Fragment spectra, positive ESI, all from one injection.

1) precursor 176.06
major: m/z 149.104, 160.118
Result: Reads as inorganic or metal-containing ion. A better scan would help confirm this. Confidence 0.78. Elutes at 19.2 min.

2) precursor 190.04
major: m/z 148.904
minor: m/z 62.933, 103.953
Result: Reads as inorganic or metal-containing ion. A better scan would help confirm this. Confidence 0.78. Elutes at 19.2 min.

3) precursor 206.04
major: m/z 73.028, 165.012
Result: Reads as inorganic or metal-containing ion. A better scan would help confirm this. Confidence 0.78. Elutes at 19.2 min.

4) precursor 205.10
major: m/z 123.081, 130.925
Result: Reads as inorganic or metal-containing ion. A better scan would help confirm this. Confidence 0.78. Elutes at 19.2 min.

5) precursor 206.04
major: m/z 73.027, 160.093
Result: Reads as inorganic or metal-containing ion. A better scan would help confirm this. Confidence 0.78. Elutes at 19.2 min.

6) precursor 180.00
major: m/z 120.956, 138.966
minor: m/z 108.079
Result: Reads as inorganic or metal-containing ion. Confidence 0.80. Elutes at 19.2 min.

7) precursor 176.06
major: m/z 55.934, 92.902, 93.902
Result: Reads as inorganic or metal-containing ion. A better scan would help confirm this. Confidence 0.78. Elutes at 19.3 min.

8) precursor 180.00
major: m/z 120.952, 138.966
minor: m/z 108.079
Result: Reads as inorganic or metal-containing ion. Confidence 0.80. Elutes at 19.4 min.

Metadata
Source: Mus musculus
Instrument: ABI Sciex 5600 TripleTOF
Preparation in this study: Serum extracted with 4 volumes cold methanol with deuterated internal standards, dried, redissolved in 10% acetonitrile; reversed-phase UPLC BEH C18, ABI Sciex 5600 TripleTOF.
Material: serum
Genotype: Ahr knockout (Ahr-/-)
Treatment: none (chow diet)
Sample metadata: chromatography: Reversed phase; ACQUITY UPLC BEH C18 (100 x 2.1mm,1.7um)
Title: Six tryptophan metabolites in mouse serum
